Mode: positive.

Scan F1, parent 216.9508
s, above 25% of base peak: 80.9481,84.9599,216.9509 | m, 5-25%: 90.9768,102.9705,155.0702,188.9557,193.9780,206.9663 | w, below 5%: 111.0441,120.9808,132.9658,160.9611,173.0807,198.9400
Reads as inorganic or metal-containing ion. tR 0.6 min.

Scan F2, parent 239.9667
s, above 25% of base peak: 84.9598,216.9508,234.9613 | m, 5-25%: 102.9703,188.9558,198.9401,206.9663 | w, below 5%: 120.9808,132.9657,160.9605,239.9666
Reads as inorganic or metal-containing ion. tR 0.6 min.

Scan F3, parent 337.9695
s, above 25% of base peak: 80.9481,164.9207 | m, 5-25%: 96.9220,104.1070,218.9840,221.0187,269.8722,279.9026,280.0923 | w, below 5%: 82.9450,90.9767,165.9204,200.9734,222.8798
Reads as inorganic or metal-containing ion. tR 0.6 min.

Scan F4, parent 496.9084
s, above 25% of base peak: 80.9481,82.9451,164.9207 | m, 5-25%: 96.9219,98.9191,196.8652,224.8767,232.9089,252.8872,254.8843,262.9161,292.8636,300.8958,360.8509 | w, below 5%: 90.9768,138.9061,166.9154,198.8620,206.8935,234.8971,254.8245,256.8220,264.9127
Reads as inorganic or metal-containing ion. tR 0.6 min.

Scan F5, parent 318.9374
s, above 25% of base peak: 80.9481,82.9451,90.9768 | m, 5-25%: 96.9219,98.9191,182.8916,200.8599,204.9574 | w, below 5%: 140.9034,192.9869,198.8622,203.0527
Reads as inorganic or metal-containing ion. tR 0.6 min.

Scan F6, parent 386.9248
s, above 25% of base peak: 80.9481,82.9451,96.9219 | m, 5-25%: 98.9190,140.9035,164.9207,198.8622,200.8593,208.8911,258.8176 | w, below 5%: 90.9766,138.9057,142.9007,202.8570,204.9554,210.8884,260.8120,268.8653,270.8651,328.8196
Reads as inorganic or metal-containing ion. tR 0.6 min.

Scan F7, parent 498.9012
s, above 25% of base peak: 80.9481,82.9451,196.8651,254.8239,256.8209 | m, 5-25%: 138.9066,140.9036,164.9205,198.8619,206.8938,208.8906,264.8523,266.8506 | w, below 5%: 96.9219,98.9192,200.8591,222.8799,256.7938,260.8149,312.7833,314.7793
Reads as inorganic or metal-containing ion. tR 0.6 min.

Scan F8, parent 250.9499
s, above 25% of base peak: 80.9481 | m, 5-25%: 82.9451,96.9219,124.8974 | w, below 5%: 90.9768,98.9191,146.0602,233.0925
Reads as inorganic or metal-containing ion. tR 0.6 min.

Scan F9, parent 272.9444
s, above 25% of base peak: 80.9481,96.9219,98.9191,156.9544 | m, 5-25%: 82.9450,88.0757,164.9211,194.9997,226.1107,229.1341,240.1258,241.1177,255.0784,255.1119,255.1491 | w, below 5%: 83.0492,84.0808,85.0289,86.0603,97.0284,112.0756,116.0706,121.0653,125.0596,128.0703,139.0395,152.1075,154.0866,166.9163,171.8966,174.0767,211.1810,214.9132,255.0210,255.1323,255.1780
Reads as inorganic or metal-containing ion. A better scan would help confirm this. tR 0.6 min.

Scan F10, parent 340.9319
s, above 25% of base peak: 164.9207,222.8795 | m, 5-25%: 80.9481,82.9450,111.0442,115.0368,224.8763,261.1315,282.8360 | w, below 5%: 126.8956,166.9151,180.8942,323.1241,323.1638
Reads as inorganic or metal-containing ion. tR 0.6 min.

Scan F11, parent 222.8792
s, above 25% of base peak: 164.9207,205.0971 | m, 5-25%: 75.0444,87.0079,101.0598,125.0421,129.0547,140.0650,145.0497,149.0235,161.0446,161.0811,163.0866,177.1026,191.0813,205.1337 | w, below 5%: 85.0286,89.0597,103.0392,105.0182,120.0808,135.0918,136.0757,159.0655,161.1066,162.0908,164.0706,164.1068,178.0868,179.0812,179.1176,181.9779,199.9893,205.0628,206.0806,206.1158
Formula: undetermined. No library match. tR 0.7 min.

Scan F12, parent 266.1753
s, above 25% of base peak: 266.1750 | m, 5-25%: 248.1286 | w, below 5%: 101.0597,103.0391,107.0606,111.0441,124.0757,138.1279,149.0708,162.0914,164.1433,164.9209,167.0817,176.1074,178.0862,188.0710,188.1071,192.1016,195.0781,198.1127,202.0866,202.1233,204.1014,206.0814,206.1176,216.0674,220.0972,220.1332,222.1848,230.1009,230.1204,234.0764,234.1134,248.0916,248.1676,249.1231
Composition C15H24NO3+; not identified further. A better scan would help confirm this. tR 0.7 min.

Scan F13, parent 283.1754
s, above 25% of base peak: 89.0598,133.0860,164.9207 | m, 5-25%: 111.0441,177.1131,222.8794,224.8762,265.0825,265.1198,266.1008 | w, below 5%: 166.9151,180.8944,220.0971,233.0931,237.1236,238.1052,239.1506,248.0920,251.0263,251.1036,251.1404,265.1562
By mass alone: 133.0860 C6H13O3+, 89.0598 C4H9O2+. Formula: undetermined. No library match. tR 0.7 min.

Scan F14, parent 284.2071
s, above 25% of base peak: 89.0598 [C4H9O2+],133.0861 [C6H13O3+],164.9207,239.1493 [C10H23O6+ (C2H7N lost)] | m, 5-25%: 87.0442 [C4H7O2+],90.0630,97.0286 [C5H5O2+],111.0443 [C6H7O2+],127.0392 [C6H7O3+],139.0392,151.0971 [C6H15O4+],177.1126,199.0603,217.0712,224.1647,266.0644,266.1035,266.1754,267.0980,267.1333 | w, below 5%: 83.0493,85.0286,103.0390 [C4H7O3+],113.0235 [C5H5O3+],125.0232,134.0893,178.0865,181.0489,195.1229 [C8H19O5+ (C4H11NO lost)],206.0816,220.0974,224.0919,238.1073,239.1022,248.0927,266.1406
C12H30NO6+; most likely C12H26O6 as [M+NH4]+. No structure assigned. Class: Organooxygen compounds. tR 0.7 min.
Candidates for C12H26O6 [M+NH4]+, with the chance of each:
- 3,6,9,12,15-Pentaoxaheptadecan-1-ol, CCOCCOCCOCCOCCOCCO (0.16)
- something else (0.84)

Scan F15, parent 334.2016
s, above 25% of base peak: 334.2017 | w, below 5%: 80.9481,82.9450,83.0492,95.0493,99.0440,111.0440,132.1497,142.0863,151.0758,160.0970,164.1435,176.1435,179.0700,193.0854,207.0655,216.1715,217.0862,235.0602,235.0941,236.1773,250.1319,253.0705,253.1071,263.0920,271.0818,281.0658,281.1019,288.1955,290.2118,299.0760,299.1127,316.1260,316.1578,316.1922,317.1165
Ion formula probably C19H28NO4+. A better scan would help confirm this. tR 0.7 min.

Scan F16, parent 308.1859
s, above 25% of base peak: 308.1857 [C17H26NO4+ (precursor)] | m, 5-25%: 291.1342 | w, below 5%: 83.0494 [C5H7O+],84.0446 [C4H6NO+],84.0809 [C5H10N+],99.0441 [C5H7O2+],110.0602 [C6H8NO+],111.0439 [C6H7O2+],125.0595 [C7H9O2+],126.0548 [C6H8NO2+],130.0864 [C6H12NO2+],135.0441 [C8H7O2+],138.0553 [C7H8NO2+],140.0707 [C7H10NO2+],162.1125 [C7H16NO3+],163.0754 [C10H11O2+],164.0706 [C9H10NO2+],164.9207,168.0652 [C8H10NO3+],176.0922 [C7H14NO4+],178.1591 [C12H20N+],202.0867,244.0972,248.1294,248.1646 [C15H22NO2+ (C2H4O2 lost)],262.1090,262.1452,263.1033,263.1403,264.1251,276.1442,280.0748,290.1040,290.1398,290.1738,291.0987
Ion formula probably C17H26NO4+. A better scan would help confirm this. tR 0.7 min.

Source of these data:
Source given for the study: Ocean Environmental Samples
Acquired on: Q Exactive
Study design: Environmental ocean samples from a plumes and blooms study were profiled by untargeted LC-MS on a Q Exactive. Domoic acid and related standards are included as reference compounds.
Sample metadata: method: Q Exactive LC-MS
Study: 220420 PlumesBlooms EnvMetabOrbi
